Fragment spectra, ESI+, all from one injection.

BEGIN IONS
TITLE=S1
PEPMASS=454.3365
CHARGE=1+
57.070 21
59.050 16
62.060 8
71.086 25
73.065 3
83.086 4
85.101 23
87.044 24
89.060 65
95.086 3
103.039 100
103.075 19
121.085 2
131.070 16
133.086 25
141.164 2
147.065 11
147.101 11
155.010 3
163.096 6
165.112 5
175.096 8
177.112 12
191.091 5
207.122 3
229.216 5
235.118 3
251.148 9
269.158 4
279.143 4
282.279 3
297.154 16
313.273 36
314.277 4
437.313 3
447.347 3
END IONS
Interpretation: [M+NH4]+ of C22H44O8; a weak lead is CCCCCCCCCCOCCOCCOCCOCCOCCOCC(=O)O or something close to it. Class: Carboxylic acids and derivatives. RT 370 s.
Peak assignments: 313.273 C19H37O3+; 297.154 C12H25O8+; 251.148 C11H23O6+; 229.216 C14H29O2+; 191.091 C8H15O5+; 177.112 C8H17O4+; 175.096 C8H15O4+; 165.112 C7H17O4+; 163.096 C7H15O4+; 147.101 C7H15O3+; 147.065 C6H11O4+; 131.070 C6H11O3+; 103.075 C5H11O2+; 103.039 C4H7O3+; 89.060 C4H9O2+; 87.044 C4H7O2+; 85.101 C6H13+; 71.086 C5H11+; 59.050 C3H7O+; 57.070 C4H9+
Structure candidates for C22H44O8 [M+NH4]+, most likely first: CCCCCCCCCCOCCOCCOCCOCCOCCOCC(=O)O (55%); something else (45%)

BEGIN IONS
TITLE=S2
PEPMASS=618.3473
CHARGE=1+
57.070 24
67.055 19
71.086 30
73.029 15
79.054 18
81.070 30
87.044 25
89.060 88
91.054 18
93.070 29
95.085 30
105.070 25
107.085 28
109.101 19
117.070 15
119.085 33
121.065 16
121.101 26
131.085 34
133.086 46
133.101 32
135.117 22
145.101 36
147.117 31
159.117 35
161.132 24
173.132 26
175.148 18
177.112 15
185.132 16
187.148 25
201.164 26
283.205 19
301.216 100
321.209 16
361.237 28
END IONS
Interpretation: C30H52NO12+; most likely C30H48O12 as [M+NH4]+. No structure assigned. A better scan would help confirm this. RT 372 s.
Peak assignments: 361.237 C22H33O4+; 321.209 C22H27NO+•; 301.216 C20H29O2+; 283.205 C20H27O+; 201.164 C15H21+; 187.148 C14H19+; 185.132 C14H17+; 177.112 C8H17O4+; 175.148 C13H19+; 173.132 C13H17+; 161.132 C12H17+; 159.117 C12H15+; 147.117 C11H15+; 145.101 C11H13+; 135.117 C10H15+; 131.085 C10H11+; 121.101 C9H13+; 121.065 C8H9O+; 119.085 C9H11+; 117.070 C9H9+; 109.101 C8H13+; 107.085 C8H11+; 105.070 C8H9+; 95.085 C7H11+; 93.070 C7H9+; 91.054 C7H7+; 89.060 C4H9O2+; 87.044 C4H7O2+; 81.070 C6H9+; 79.054 C6H7+; 73.029 C3H5O2+; 71.086 C5H11+; 67.055 C5H7+; 57.070 C4H9+

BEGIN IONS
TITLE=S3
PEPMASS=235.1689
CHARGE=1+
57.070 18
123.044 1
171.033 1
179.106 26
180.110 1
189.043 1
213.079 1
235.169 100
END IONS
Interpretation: Likely 3,5-Ditert-butyl-4-hydroxybenzaldehyde, CC(C)(C)c1cc(C=O)cc(C(C)(C)C)c1O (C15H22O2, [M+H]+). RT 373 s.
Peak assignments: 235.169 C15H23O2+ precursor; 179.106 C11H15O2+; 123.044 C7H7O2+; 57.070 C4H9+
Structure candidates for C15H22O2 [M+H]+, most likely first: 3,5-Ditert-butyl-4-hydroxybenzaldehyde, CC(C)(C)c1cc(C=O)cc(C(C)(C)C)c1O (88%); 3,5-Di-tert-butylsalicylaldehyde, CC(C)(C)c1cc(C=O)c(O)c(C(C)(C)C)c1 (6%); something else (6%)

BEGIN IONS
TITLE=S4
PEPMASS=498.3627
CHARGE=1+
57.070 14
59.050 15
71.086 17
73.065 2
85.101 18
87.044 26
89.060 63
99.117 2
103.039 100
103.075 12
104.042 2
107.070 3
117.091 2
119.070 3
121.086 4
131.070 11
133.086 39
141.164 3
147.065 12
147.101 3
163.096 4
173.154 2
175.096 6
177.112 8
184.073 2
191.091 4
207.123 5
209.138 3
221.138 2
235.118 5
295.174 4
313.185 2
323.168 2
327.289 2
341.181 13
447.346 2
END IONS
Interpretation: [M+NH4]+ of C24H48O9; a weak lead is CCCCCCCCCCOCCOCCOCCOCCOCCOCCOCC(=O)O or something close to it. Class: Carboxylic acids and derivatives. RT 369 s.
Peak assignments: 341.181 C14H29O9+; 235.118 C10H19O6+; 207.123 C9H19O5+; 191.091 C8H15O5+; 177.112 C8H17O4+; 175.096 C8H15O4+; 147.065 C6H11O4+; 131.070 C6H11O3+; 103.075 C5H11O2+; 103.039 C4H7O3+; 89.060 C4H9O2+; 87.044 C4H7O2+; 85.101 C6H13+; 71.086 C5H11+; 59.050 C3H7O+; 57.070 C4H9+
Structure candidates for C24H48O9 [M+NH4]+, most likely first: CCCCCCCCCCOCCOCCOCCOCCOCCOCCOCC(=O)O (70%); something else (30%)

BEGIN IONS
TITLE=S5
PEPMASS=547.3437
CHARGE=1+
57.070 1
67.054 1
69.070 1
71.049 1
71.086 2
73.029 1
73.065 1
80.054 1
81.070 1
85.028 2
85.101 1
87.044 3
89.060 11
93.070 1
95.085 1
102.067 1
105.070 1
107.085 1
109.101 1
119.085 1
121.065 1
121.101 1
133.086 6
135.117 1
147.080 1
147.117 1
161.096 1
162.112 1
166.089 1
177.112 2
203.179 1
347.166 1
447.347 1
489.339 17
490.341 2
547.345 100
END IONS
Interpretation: By mass alone: 162.112 C7H16NO3+, 121.065 C8H9O+, 119.085 C9H11+, 109.101 C8H13+, 95.085 C7H11+, 89.060 C4H9O2+, 87.044 C4H7O2+, 85.101 C6H13+, 85.028 C4H5O2+, 81.070 C6H9+, 73.065 C4H9O+, 73.029 C3H5O2+, 71.086 C5H11+, 69.070 C5H9+, 57.070 C4H9+. Commonly read as 89.060 (polyethylene glycol unit), though other structures fit. RT 370 s.

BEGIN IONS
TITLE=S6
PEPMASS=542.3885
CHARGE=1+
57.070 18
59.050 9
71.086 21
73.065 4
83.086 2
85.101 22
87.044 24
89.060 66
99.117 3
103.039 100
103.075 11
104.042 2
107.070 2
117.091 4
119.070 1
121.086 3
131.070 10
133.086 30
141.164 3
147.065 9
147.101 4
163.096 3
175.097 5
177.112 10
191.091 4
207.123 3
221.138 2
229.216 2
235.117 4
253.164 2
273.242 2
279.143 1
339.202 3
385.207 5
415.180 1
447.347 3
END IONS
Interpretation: [M+NH4]+ of C26H52O10; a weak lead is CCCCCCCCCCOCCOCCOCCOCCOCCOCCOCCOCC(=O)O or something close to it. Class: Carboxylic acids and derivatives. RT 370 s.
Peak assignments: 385.207 C16H33O10+; 177.112 C8H17O4+; 175.097 C8H15O4+; 147.065 C6H11O4+; 131.070 C6H11O3+; 103.075 C5H11O2+; 103.039 C4H7O3+; 89.060 C4H9O2+; 87.044 C4H7O2+; 85.101 C6H13+; 73.065 C4H9O+; 71.086 C5H11+; 59.050 C3H7O+; 57.070 C4H9+
Structure candidates for C26H52O10 [M+NH4]+, most likely first: CCCCCCCCCCOCCOCCOCCOCCOCCOCCOCCOCC(=O)O (68%); something else (32%)

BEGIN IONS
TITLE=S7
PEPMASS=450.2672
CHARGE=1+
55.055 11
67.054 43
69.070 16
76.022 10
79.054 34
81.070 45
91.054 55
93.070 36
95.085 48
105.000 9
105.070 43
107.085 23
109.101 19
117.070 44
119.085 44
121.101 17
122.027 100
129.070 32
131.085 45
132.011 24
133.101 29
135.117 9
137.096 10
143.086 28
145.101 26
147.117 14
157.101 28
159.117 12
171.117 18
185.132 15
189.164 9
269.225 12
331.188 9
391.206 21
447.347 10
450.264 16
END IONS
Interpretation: Best ion formula, uncertain: C25H40NO4S+. A better scan would help confirm this. RT 372 s.
Peak assignments: 450.264 C25H40NO4S+ precursor; 269.225 C20H29+; 189.164 C14H21+; 185.132 C14H17+; 171.117 C13H15+; 159.117 C12H15+; 157.101 C12H13+; 147.117 C11H15+; 145.101 C11H13+; 143.086 C11H11+; 137.096 C9H13O+; 135.117 C10H15+; 132.011 C4H6NO2S+; 131.085 C10H11+; 129.070 C10H9+; 122.027 C3H8NO2S+; 121.101 C9H13+; 119.085 C9H11+; 117.070 C9H9+; 109.101 C8H13+; 107.085 C8H11+; 105.070 C8H9+; 105.000 C3H5O2S+; 95.085 C7H11+; 93.070 C7H9+; 91.054 C7H7+; 81.070 C6H9+; 79.054 C6H7+; 76.022 C2H6NS+; 69.070 C5H9+; 67.054 C5H7+; 55.055 C4H7+

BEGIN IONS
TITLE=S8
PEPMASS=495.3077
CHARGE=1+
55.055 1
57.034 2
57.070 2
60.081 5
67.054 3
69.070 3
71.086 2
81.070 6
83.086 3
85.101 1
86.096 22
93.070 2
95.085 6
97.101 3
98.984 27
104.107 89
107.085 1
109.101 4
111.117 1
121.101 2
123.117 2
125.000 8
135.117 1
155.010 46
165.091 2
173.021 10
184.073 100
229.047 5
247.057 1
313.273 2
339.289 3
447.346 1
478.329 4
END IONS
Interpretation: By mass alone: 104.107 C5H14NO+, 95.085 C7H11+, 86.096 C5H12N+, 81.070 C6H9+, 60.081 C3H10N+. Commonly read as 104.107 (choline), though other structures fit. RT 371 s.

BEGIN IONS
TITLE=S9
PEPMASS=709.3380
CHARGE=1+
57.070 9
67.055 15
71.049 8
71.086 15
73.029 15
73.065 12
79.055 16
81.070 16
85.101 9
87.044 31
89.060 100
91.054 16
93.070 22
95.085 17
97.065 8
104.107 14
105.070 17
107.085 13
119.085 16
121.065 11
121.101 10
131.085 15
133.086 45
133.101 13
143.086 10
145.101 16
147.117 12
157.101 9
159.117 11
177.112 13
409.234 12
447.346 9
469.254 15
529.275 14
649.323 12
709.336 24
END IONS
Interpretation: Candidate ion formulas, none certain: C31H53N2O16+ 0.44. Losses from the precursor: C6H12O6 to 529.275. By mass alone: 159.117 C12H15+, 157.101 C12H13+, 147.117 C11H15+, 145.101 C11H13+, 143.086 C11H11+, 131.085 C10H11+, 121.101 C9H13+, 121.065 C8H9O+, 119.085 C9H11+, 107.085 C8H11+, 105.070 C8H9+, 104.107 C5H14NO+, 97.065 C6H9O+, 95.085 C7H11+, 93.070 C7H9+, 91.054 C7H7+, 89.060 C4H9O2+, 87.044 C4H7O2+, 85.101 C6H13+, 81.070 C6H9+, 79.055 C6H7+, 73.065 C4H9O+, 73.029 C3H5O2+, 71.086 C5H11+, 71.049 C4H7O+, 67.055 C5H7+, 57.070 C4H9+. Commonly read as 91.054 (benzyl or tropylium), 89.060 (polyethylene glycol unit), though other structures fit. RT 372 s.

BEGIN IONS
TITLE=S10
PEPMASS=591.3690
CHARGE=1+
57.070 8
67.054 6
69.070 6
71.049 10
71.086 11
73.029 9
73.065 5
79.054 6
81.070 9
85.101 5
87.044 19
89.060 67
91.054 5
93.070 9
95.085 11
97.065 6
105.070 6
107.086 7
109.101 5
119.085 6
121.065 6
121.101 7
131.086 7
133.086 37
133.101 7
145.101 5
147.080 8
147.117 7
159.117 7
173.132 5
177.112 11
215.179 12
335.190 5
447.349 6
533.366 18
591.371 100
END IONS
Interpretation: C28H56NaO11+; most likely C28H56O11 as [M+Na]+. No structure assigned. Another ion of the same compound would help confirm this. RT 371 s.
Peak assignments: 591.371 C28H56NaO11+ precursor; 215.179 C16H23+; 177.112 C8H17O4+; 173.132 C13H17+; 159.117 C12H15+; 147.117 C11H15+; 147.080 C10H11O+; 145.101 C11H13+; 131.086 C10H11+; 121.101 C9H13+; 121.065 C8H9O+; 119.085 C9H11+; 109.101 C8H13+; 107.086 C8H11+; 105.070 C8H9+; 97.065 C6H9O+; 95.085 C7H11+; 93.070 C7H9+; 91.054 C7H7+; 89.060 C4H9O2+; 87.044 C4H7O2+; 85.101 C6H13+; 81.070 C6H9+; 79.054 C6H7+; 73.065 C4H9O+; 73.029 C3H5O2+; 71.086 C5H11+; 71.049 C4H7O+; 69.070 C5H9+; 67.054 C5H7+; 57.070 C4H9+

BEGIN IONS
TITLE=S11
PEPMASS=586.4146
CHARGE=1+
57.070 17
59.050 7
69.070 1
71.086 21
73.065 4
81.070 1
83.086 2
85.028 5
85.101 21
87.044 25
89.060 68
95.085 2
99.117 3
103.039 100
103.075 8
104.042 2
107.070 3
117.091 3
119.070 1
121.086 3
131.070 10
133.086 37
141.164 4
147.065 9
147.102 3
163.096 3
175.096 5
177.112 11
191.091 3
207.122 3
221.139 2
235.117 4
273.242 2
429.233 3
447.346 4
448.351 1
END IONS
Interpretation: [M+NH4]+ of C28H56O11; a weak lead is CCCCCCCCCCOCCOCCOCCOCCOCCOCCOCCOCCOCC(=O)O or something close to it. Class: Carboxylic acids and derivatives. RT 369 s.
Peak assignments: 177.112 C8H17O4+; 175.096 C8H15O4+; 147.065 C6H11O4+; 131.070 C6H11O3+; 103.075 C5H11O2+; 103.039 C4H7O3+; 89.060 C4H9O2+; 87.044 C4H7O2+; 85.101 C6H13+; 85.028 C4H5O2+; 73.065 C4H9O+; 71.086 C5H11+; 59.050 C3H7O+; 57.070 C4H9+
Structure candidates for C28H56O11 [M+NH4]+, most likely first: CCCCCCCCCCOCCOCCOCCOCCOCCOCCOCCOCCOCC(=O)O (69%); something else (31%)

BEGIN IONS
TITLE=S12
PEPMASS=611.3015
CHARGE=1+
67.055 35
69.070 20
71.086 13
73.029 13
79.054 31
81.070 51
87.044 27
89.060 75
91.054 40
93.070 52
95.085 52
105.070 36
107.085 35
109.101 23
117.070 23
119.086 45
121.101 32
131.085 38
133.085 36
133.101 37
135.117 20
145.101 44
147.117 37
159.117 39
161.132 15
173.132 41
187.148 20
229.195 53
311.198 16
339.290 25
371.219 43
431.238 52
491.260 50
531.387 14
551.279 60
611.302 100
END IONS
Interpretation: Candidate ion formulas, none certain: C26H47N2O14+ 0.22. Losses from the precursor: C2H4O2 to 551.279, C6H12O6 to 431.238. By mass alone: 173.132 C13H17+, 161.132 C12H17+, 159.117 C12H15+, 147.117 C11H15+, 145.101 C11H13+, 135.117 C10H15+, 131.085 C10H11+, 121.101 C9H13+, 119.086 C9H11+, 117.070 C9H9+, 109.101 C8H13+, 107.085 C8H11+, 105.070 C8H9+, 95.085 C7H11+, 93.070 C7H9+, 91.054 C7H7+, 89.060 C4H9O2+, 87.044 C4H7O2+, 81.070 C6H9+, 79.054 C6H7+, 73.029 C3H5O2+, 71.086 C5H11+, 69.070 C5H9+, 67.055 C5H7+. Commonly read as 91.054 (benzyl or tropylium), 89.060 (polyethylene glycol unit), though other structures fit. RT 371 s.

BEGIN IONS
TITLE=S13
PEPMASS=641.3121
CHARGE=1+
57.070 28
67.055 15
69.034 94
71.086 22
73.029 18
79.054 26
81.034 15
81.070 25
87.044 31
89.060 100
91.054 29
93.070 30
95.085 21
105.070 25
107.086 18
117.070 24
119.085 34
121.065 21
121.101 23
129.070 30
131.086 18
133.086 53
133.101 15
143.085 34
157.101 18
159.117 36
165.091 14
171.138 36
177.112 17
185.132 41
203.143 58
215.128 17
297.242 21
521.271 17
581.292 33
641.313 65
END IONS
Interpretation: Candidate ion formulas, none certain: C27H49N2O15+ 0.27. Losses from the precursor: C2H4O2 to 581.292. By mass alone: 171.138 C10H19O2+, 159.117 C12H15+, 157.101 C12H13+, 143.085 C11H11+, 131.086 C10H11+, 129.070 C10H9+, 121.101 C9H13+, 121.065 C8H9O+, 119.085 C9H11+, 117.070 C9H9+, 107.086 C8H11+, 105.070 C8H9+, 95.085 C7H11+, 93.070 C7H9+, 91.054 C7H7+, 89.060 C4H9O2+, 87.044 C4H7O2+, 81.070 C6H9+, 81.034 C5H5O+, 79.054 C6H7+, 73.029 C3H5O2+, 71.086 C5H11+, 69.034 C4H5O+, 67.055 C5H7+, 57.070 C4H9+. Commonly read as 91.054 (benzyl or tropylium), 89.060 (polyethylene glycol unit), though other structures fit. RT 372 s.

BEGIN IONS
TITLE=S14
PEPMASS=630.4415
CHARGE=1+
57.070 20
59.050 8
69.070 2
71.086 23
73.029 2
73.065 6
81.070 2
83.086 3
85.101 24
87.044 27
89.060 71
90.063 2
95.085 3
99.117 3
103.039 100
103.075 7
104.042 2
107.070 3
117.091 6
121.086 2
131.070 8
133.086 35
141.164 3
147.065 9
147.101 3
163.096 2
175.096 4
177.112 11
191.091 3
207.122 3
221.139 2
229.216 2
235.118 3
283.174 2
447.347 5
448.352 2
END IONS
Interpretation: [M+NH4]+ of C30H60O12; a weak lead is CCCCCCCCCCOCCOCCOCCOCCOCCOCCOCCOCCOCCOCC(=O)O or something close to it. Class: Carboxylic acids and derivatives. RT 370 s.
Peak assignments: 177.112 C8H17O4+; 175.096 C8H15O4+; 147.065 C6H11O4+; 131.070 C6H11O3+; 117.091 C6H13O2+; 103.075 C5H11O2+; 103.039 C4H7O3+; 89.060 C4H9O2+; 87.044 C4H7O2+; 85.101 C6H13+; 73.065 C4H9O+; 71.086 C5H11+; 59.050 C3H7O+; 57.070 C4H9+
Structure candidates for C30H60O12 [M+NH4]+, most likely first: CCCCCCCCCCOCCOCCOCCOCCOCCOCCOCCOCCOCCOCC(=O)O (70%); something else (30%)

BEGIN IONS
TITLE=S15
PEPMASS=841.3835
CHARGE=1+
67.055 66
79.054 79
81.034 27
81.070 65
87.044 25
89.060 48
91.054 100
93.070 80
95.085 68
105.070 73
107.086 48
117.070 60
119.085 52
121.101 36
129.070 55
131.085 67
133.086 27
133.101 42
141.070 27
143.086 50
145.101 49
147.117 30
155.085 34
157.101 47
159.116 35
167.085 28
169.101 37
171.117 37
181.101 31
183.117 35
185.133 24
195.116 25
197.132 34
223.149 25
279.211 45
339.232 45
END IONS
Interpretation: By mass alone: 171.117 C13H15+, 169.101 C13H13+, 159.116 C12H15+, 157.101 C12H13+, 155.085 C12H11+, 147.117 C11H15+, 145.101 C11H13+, 143.086 C11H11+, 141.070 C11H9+, 131.085 C10H11+, 129.070 C10H9+, 121.101 C9H13+, 119.085 C9H11+, 117.070 C9H9+, 107.086 C8H11+, 105.070 C8H9+, 95.085 C7H11+, 93.070 C7H9+, 91.054 C7H7+, 89.060 C4H9O2+, 87.044 C4H7O2+, 81.070 C6H9+, 81.034 C5H5O+, 79.054 C6H7+, 67.055 C5H7+. Commonly read as 91.054 (benzyl or tropylium), 89.060 (polyethylene glycol unit), though other structures fit. RT 371 s.

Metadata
Species: Homo sapiens
Acquired on: Q Exactive
Study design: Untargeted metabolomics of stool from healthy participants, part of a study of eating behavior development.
Run details: material: stool; method: C18 RP-UHPLC, Q Exactive, positive mode; clinical group: healthy; extract: ethanol-water (9:1)
Study: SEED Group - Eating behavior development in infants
